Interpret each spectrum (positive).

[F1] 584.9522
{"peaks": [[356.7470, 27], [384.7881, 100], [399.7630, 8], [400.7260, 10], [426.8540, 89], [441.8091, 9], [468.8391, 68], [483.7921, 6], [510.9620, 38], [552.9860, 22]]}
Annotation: Reads as inorganic or metal-containing ion. Retention time: 3038 s.

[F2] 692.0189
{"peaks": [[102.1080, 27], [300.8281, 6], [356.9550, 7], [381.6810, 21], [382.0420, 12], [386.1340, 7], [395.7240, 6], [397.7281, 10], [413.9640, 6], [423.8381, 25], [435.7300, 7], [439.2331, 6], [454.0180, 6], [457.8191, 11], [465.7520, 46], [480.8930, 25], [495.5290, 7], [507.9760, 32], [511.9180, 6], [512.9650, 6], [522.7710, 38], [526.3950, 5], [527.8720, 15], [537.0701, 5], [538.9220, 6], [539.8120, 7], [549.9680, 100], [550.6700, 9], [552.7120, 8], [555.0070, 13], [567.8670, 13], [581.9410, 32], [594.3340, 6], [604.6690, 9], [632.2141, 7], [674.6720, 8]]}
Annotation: Reads as inorganic or metal-containing ion. Retention time: 3038 s.

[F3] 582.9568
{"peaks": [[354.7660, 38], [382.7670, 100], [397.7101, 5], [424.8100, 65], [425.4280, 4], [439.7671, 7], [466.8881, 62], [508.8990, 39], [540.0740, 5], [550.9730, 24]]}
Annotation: Reads as inorganic or metal-containing ion. Retention time: 3038 s.

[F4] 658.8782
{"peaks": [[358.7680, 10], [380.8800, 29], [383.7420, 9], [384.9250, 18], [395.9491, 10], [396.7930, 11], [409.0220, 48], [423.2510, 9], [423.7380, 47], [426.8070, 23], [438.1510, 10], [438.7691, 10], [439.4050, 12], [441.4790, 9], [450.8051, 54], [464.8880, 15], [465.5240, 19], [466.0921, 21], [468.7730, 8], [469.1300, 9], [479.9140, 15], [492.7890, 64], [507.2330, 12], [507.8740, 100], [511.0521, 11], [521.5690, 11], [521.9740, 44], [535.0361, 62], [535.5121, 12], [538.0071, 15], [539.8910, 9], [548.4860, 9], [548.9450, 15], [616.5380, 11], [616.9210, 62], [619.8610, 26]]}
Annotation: Reads as inorganic or metal-containing ion. Retention time: 3038 s.

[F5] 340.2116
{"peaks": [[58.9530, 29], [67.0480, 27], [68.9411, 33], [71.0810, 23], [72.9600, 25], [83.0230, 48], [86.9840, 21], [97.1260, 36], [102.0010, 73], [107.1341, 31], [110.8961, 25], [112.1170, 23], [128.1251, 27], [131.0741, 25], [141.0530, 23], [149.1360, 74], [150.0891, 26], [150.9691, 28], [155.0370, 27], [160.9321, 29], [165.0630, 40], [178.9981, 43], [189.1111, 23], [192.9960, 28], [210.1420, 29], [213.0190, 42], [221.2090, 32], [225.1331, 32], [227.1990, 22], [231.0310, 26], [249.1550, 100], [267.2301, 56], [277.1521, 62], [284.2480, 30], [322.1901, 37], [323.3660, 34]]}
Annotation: Main product ions: 227.1990 C14H27O2+, 189.1111 C9H17O4+. Ion formula probably C18H30NO5+. Retention time: 3038 s.

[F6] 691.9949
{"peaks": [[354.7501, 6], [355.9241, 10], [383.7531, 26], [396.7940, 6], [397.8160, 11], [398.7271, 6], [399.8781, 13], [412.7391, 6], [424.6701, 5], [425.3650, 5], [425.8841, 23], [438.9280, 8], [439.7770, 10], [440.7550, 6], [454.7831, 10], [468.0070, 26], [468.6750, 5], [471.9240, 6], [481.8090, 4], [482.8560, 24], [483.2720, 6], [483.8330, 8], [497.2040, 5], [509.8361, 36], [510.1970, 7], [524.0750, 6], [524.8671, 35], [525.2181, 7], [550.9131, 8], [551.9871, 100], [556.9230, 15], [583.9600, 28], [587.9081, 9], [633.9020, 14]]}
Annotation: Reads as inorganic or metal-containing ion. Retention time: 3038 s.

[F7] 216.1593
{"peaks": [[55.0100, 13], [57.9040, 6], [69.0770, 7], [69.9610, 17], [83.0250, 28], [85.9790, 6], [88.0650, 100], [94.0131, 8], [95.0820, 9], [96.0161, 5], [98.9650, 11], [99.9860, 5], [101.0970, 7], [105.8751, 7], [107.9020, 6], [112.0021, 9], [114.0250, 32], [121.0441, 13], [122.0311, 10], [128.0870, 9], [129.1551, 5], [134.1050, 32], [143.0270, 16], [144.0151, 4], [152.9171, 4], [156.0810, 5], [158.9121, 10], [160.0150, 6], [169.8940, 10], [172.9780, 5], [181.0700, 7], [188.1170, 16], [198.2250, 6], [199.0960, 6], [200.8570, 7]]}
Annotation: Ion formula probably C11H22NO3+. Some main peaks are unassigned, so the spectrum may be mixed. Retention time: 3039 s.

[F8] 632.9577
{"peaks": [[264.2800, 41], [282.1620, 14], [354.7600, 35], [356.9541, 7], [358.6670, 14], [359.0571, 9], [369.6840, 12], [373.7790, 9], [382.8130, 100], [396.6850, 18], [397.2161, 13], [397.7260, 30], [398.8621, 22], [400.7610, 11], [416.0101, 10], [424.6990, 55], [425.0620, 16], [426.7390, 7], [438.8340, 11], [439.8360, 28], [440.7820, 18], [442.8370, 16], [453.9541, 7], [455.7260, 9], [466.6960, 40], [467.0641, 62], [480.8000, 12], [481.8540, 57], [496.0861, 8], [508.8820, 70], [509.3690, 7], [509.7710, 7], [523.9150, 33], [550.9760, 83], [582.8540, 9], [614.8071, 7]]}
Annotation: Reads as inorganic or metal-containing ion. Retention time: 3039 s.

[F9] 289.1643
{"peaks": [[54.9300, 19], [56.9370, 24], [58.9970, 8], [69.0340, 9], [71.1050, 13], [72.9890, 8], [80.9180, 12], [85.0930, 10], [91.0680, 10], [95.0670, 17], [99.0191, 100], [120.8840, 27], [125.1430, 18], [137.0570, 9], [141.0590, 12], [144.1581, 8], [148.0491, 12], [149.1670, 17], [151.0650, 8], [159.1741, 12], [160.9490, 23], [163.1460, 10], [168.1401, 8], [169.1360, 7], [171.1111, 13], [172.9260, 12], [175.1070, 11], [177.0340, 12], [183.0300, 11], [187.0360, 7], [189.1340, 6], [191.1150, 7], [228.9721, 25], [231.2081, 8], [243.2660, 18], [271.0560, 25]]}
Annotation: No confident match or formula. Retention time: 3039 s.

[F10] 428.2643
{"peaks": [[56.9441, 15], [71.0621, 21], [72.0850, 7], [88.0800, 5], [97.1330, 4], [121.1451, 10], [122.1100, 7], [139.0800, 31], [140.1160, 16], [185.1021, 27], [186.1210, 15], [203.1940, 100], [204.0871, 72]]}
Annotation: Ion formula probably C22H38NO7+. Some main peaks are unassigned, so the spectrum may be mixed. Retention time: 3040 s.

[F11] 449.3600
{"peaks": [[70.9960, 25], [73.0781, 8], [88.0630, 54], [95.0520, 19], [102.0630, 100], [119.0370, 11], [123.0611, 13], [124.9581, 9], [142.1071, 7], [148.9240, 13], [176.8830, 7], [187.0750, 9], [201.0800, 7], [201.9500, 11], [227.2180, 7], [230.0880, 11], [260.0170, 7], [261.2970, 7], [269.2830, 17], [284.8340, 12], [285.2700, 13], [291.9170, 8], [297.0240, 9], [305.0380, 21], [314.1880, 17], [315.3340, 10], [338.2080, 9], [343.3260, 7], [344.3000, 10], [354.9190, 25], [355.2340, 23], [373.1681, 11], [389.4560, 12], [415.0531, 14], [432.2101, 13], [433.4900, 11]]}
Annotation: Ion formula probably C26H50NaO4+. This ion alone may not settle the call. Some main peaks are unassigned, so the spectrum may be mixed. Retention time: 3040 s.

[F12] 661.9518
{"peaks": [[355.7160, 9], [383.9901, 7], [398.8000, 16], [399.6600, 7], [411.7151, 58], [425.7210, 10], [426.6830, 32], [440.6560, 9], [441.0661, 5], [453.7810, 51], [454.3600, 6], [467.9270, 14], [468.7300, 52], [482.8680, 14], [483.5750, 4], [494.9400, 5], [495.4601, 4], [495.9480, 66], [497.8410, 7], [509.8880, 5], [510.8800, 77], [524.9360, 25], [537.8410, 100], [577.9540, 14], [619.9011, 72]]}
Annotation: Reads as inorganic or metal-containing ion. Retention time: 3040 s.

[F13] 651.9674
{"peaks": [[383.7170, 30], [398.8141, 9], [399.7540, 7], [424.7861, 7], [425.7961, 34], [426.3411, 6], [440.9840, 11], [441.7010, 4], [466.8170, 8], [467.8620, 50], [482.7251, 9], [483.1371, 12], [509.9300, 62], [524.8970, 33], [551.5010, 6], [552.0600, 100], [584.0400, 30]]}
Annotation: Reads as inorganic or metal-containing ion. Retention time: 3040 s.

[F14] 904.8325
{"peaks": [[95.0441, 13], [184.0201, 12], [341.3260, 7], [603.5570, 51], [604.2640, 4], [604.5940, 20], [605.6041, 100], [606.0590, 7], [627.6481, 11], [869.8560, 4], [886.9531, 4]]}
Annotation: Ion formula probably C57H110NO6+. Retention time: 3040 s.

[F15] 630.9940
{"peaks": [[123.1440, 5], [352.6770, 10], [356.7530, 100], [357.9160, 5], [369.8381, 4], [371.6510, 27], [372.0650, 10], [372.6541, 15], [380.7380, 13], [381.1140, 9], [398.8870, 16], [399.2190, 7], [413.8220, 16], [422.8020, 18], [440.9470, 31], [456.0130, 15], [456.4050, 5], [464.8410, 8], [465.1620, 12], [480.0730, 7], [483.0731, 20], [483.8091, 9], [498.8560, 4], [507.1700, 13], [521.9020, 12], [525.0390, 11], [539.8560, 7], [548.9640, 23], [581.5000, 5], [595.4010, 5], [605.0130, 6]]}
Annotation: Reads as inorganic or metal-containing ion. Retention time: 3041 s.

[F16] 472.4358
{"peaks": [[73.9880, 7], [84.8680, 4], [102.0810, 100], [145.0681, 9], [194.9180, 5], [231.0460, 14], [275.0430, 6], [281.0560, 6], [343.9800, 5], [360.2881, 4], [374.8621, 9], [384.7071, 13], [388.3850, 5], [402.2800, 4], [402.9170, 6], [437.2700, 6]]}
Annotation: Ion formula probably C28H58NO4+. This scan alone may not settle the call. Some main peaks are unassigned, so the spectrum may be mixed. Retention time: 3041 s.

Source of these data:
Sample origin: Homo sapiens
MS platform: Orbitrap Eclipse
Sample: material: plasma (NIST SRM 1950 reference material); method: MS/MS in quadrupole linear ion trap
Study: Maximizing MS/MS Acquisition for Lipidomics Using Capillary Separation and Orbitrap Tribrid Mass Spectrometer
